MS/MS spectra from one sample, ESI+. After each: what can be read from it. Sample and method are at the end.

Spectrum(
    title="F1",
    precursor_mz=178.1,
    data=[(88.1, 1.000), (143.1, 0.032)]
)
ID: Best ion formula, uncertain: C6H12NO3S+. This scan alone may not settle the call. Elutes at 490 s. Collision energy 35.

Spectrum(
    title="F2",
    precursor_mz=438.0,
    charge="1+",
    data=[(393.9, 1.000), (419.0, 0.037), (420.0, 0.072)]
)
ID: Likely inorganic or metal-containing ion. (p = 0.65). Elutes at 487 s. Collision energy 35.

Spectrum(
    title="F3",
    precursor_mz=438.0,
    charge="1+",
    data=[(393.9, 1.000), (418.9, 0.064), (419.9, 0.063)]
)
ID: Likely inorganic or metal-containing ion. (p = 0.65). Elutes at 482 s. Collision energy 35.

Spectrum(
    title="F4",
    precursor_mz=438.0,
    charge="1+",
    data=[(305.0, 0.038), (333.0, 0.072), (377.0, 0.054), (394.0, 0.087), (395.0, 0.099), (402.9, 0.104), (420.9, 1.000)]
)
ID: Likely inorganic or metal-containing ion. (p = 0.65). Elutes at 484 s. Collision energy 35.

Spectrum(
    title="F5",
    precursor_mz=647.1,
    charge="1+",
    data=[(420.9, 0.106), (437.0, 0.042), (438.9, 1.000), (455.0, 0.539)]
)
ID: Likely inorganic or metal-containing ion. (p = 0.65). Elutes at 475 s. Collision energy 35.

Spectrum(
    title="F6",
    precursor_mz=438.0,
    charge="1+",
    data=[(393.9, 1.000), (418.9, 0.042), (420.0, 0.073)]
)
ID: Likely inorganic or metal-containing ion. (p = 0.80). Elutes at 475 s. Collision energy 35.

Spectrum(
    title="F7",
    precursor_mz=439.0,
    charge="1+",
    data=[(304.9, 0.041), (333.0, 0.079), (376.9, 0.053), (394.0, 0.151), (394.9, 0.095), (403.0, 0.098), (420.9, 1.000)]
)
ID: Likely inorganic or metal-containing ion. (p = 0.80). Elutes at 486 s. Collision energy 35.

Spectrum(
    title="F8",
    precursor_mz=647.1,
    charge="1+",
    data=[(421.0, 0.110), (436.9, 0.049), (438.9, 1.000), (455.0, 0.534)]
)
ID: Likely inorganic or metal-containing ion. (p = 0.65). Elutes at 478 s. Collision energy 35.

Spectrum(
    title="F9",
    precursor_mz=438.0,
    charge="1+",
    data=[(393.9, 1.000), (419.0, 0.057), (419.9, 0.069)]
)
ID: Likely inorganic or metal-containing ion. (p = 0.65). Elutes at 485 s. Collision energy 35.

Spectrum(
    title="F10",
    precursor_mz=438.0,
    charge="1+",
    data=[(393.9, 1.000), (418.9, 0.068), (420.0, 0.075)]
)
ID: Likely inorganic or metal-containing ion. This scan alone may not settle the call. (p = 0.78). Elutes at 492 s. Collision energy 35.

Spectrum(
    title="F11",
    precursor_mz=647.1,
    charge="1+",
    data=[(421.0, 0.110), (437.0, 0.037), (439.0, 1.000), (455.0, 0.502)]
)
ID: Likely inorganic or metal-containing ion. This scan alone may not settle the call. (p = 0.78). Elutes at 480 s. Collision energy 35.

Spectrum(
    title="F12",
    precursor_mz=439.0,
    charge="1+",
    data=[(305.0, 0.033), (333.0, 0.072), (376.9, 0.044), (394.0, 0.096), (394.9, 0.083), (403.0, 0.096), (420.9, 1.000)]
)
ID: Likely inorganic or metal-containing ion. This scan alone may not settle the call. (p = 0.78). Elutes at 479 s. Collision energy 35.

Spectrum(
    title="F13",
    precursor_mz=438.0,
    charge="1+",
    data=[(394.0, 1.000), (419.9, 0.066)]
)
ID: Likely inorganic or metal-containing ion. (p = 0.65). Elutes at 488 s. Collision energy 35.

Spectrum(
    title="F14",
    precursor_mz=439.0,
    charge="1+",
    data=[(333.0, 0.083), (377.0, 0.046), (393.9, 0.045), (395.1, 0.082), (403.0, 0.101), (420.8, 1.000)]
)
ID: Likely inorganic or metal-containing ion. This scan alone may not settle the call. (p = 0.78). Elutes at 478 s. Collision energy 35.

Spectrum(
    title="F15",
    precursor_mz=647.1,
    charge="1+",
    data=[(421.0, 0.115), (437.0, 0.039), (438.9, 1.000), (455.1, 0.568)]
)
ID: Likely inorganic or metal-containing ion. This scan alone may not settle the call. (p = 0.78). Elutes at 481 s. Collision energy 35.

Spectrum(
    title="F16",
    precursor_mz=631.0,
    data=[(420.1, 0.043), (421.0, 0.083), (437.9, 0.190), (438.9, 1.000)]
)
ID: Likely inorganic or metal-containing ion. (p = 0.65). Elutes at 475 s. Collision energy 35.

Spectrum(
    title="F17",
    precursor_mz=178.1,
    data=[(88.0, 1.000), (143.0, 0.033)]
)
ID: Best ion formula, uncertain: C6H12NO3S+. This scan alone may not settle the call. Elutes at 489 s. Collision energy 35.

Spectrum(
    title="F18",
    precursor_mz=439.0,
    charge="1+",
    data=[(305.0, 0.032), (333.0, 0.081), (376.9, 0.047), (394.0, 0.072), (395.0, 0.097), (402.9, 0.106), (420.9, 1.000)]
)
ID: Likely inorganic or metal-containing ion. This scan alone may not settle the call. (p = 0.78). Elutes at 476 s. Collision energy 35.

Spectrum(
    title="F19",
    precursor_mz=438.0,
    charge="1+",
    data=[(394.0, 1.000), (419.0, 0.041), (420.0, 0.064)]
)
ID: Likely inorganic or metal-containing ion. This scan alone may not settle the call. (p = 0.78). Elutes at 480 s. Collision energy 35.

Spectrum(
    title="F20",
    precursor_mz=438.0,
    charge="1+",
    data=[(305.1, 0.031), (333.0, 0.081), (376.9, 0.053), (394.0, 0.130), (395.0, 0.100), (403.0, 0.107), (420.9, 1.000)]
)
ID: Likely inorganic or metal-containing ion. (p = 0.65). Elutes at 489 s. Collision energy 35.

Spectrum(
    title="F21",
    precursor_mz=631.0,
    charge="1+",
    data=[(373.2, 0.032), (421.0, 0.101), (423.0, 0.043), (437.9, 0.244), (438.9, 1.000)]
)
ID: Likely inorganic or metal-containing ion. This scan alone may not settle the call. (p = 0.78). Elutes at 477 s. Collision energy 35.

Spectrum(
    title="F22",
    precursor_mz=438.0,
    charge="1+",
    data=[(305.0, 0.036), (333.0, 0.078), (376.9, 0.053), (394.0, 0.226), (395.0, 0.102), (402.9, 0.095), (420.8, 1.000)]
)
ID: Likely inorganic or metal-containing ion. This scan alone may not settle the call. (p = 0.78). Elutes at 491 s. Collision energy 35.

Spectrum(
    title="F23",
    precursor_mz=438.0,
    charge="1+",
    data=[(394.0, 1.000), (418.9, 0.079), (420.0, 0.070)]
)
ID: Likely inorganic or metal-containing ion. (p = 0.65). Elutes at 490 s. Collision energy 35.

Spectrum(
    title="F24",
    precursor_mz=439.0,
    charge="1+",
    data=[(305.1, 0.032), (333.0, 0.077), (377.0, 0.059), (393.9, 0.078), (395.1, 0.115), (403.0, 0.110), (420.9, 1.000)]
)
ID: Likely inorganic or metal-containing ion. (p = 0.80). Elutes at 488 s. Collision energy 35.

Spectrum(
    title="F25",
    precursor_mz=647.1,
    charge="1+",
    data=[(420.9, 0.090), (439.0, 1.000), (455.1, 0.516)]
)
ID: Likely inorganic or metal-containing ion. This scan alone may not settle the call. (p = 0.78). Elutes at 483 s. Collision energy 35.

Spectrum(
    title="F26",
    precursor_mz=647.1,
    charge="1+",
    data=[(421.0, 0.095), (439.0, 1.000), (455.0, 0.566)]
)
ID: Likely inorganic or metal-containing ion. This scan alone may not settle the call. (p = 0.78). Elutes at 476 s. Collision energy 35.

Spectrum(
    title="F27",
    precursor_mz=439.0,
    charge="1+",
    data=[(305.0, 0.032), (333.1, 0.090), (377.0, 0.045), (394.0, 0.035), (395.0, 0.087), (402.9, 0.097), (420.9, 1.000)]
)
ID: Likely inorganic or metal-containing ion. This scan alone may not settle the call. (p = 0.78). Elutes at 481 s. Collision energy 35.

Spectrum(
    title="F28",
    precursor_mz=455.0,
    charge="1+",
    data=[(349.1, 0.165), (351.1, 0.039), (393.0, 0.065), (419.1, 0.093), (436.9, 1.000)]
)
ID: Likely inorganic or metal-containing ion. (p = 0.80). Elutes at 485 s. Collision energy 35.

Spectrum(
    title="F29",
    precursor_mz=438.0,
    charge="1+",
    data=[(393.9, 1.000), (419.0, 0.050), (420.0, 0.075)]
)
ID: Likely inorganic or metal-containing ion. This scan alone may not settle the call. (p = 0.78). Elutes at 477 s. Collision energy 35.

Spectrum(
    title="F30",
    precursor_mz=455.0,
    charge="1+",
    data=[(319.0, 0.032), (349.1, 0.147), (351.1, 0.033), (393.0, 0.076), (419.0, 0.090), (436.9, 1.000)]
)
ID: Likely inorganic or metal-containing ion. This scan alone may not settle the call. (p = 0.78). Elutes at 487 s. Collision energy 35.

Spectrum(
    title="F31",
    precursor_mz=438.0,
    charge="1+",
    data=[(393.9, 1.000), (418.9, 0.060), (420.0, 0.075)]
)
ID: Likely inorganic or metal-containing ion. This scan alone may not settle the call. (p = 0.78). Elutes at 478 s. Collision energy 35.

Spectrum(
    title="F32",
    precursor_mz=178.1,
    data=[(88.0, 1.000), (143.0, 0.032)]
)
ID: Best ion formula, uncertain: C6H12NO3S+. This scan alone may not settle the call. Elutes at 492 s. Collision energy 35.

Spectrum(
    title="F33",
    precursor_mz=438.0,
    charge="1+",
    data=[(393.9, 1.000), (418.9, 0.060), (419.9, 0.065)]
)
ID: Likely inorganic or metal-containing ion. This scan alone may not settle the call. (p = 0.78). Elutes at 483 s. Collision energy 35.

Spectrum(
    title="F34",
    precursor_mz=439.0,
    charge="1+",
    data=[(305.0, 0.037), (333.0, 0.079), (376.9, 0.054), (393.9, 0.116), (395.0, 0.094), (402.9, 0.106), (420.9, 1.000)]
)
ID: Likely inorganic or metal-containing ion. This scan alone may not settle the call. (p = 0.78). Elutes at 483 s. Collision energy 35.

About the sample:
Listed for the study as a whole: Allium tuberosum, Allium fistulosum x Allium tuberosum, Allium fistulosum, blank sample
MS platform: LTQ-FT (Thermo Fisher Scientific)
This injection: cultivar: Nakamidori; tissue: leaf; organism: Allium fistulosum x Allium tuberosum
Title: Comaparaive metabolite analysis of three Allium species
